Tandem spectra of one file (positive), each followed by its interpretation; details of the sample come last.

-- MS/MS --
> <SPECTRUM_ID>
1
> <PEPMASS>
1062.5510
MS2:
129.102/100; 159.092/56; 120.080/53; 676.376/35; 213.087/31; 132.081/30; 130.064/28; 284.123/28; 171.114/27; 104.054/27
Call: Small ions: 132.081 C9H10N+, 130.064 C9H8N+. No confident formula. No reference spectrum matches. Retention time: 7.1 min.

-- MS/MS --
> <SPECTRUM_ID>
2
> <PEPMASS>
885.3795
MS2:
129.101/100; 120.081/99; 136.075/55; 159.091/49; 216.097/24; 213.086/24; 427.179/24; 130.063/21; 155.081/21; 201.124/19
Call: No confident formula. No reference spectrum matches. Retention time: 7.1 min.

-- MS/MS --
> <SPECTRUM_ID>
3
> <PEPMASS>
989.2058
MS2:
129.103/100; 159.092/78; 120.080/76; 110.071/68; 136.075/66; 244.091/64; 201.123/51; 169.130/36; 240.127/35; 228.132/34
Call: No confident formula. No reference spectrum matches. Retention time: 7.1 min.

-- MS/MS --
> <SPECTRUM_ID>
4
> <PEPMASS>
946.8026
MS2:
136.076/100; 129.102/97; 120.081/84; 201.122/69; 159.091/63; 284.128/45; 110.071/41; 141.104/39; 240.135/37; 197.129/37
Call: No confident formula. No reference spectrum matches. Retention time: 7.2 min.

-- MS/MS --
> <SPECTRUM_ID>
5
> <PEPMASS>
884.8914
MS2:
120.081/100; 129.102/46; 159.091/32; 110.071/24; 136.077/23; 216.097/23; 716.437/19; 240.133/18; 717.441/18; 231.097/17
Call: No confident formula. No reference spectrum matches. Retention time: 7.2 min.

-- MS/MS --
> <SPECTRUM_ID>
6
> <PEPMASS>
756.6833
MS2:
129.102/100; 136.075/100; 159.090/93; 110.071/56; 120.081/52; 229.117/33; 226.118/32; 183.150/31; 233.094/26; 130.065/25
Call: Small ions: 130.065 C9H8N+. No confident formula. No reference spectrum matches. Retention time: 7.2 min.

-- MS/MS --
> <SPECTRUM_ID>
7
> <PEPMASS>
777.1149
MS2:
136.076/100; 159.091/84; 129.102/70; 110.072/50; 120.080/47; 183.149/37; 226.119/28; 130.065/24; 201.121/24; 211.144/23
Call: Small ions: 159.091 C10H11N2+, 130.065 C9H8N+. No confident formula. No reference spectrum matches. Retention time: 7.3 min.

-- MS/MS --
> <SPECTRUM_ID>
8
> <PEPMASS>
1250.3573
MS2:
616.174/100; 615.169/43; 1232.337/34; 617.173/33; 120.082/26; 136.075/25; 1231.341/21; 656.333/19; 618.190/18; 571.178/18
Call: No confident formula. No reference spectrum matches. Retention time: 7.3 min.

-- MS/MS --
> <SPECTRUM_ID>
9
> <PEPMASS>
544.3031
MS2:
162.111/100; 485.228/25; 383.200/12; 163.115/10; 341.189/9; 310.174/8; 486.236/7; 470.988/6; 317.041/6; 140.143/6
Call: Neutral losses: C3H9N to 485.228. Small ions: 140.143 C9H18N+. No confident formula. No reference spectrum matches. Retention time: 7.4 min.

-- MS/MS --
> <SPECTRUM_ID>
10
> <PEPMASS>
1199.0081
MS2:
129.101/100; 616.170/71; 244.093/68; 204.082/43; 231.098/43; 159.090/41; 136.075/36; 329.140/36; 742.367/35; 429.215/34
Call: No confident formula. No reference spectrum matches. Retention time: 7.4 min.

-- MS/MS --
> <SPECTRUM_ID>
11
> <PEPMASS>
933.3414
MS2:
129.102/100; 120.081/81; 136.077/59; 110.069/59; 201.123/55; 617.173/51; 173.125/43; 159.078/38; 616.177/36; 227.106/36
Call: Small ions: 136.077 C8H10NO+. No confident formula. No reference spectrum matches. Retention time: 7.6 min.

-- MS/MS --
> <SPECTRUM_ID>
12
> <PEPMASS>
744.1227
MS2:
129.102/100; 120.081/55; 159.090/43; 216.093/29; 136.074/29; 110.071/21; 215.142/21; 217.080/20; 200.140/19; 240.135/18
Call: No confident formula. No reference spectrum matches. Retention time: 8.0 min.

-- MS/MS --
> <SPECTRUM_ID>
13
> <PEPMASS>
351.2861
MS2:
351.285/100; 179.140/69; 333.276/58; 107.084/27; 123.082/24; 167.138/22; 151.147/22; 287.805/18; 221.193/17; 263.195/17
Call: Tentative composition C22H39O3+. A better scan would help confirm this. Much of the strong signal is not assigned to this ion. Retention time: 11.8 min.

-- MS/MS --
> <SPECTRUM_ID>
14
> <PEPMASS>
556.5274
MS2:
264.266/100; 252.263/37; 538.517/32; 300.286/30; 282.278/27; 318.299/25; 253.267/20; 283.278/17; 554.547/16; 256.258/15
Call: Probably Cer 34:0;O3, C34H69NO4, as [M+H]+. Confidence 0.72. Retention time: 13.5 min.
Fragment ions: 538.517 C34H68NO3+ | 318.299 C18H40NO3+ | 282.278 C18H36NO+ | 264.266 C18H34N+

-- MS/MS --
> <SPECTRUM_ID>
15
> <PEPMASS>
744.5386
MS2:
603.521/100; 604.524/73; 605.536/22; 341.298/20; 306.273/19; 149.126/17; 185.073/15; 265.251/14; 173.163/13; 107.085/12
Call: Neutral losses: C2H8NO4P to 603.521. Small ions: 107.085 C8H11+. No confident formula. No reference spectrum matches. Retention time: 13.6 min.

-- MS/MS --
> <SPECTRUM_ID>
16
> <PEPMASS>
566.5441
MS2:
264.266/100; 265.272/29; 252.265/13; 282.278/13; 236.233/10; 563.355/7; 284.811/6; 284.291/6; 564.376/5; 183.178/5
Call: Tentatively the lipid Cer 36:1;O2 (C36H71NO3, [M+H]+). A better scan would help confirm this. Confidence 0.58. Retention time: 14.1 min.
Fragment ions: 282.278 C18H36NO+ | 264.266 C18H34N+

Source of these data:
Organism or sample type: Homo sapiens
Instrument: maXis
Sample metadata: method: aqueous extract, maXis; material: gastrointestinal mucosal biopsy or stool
Project: Human dataset
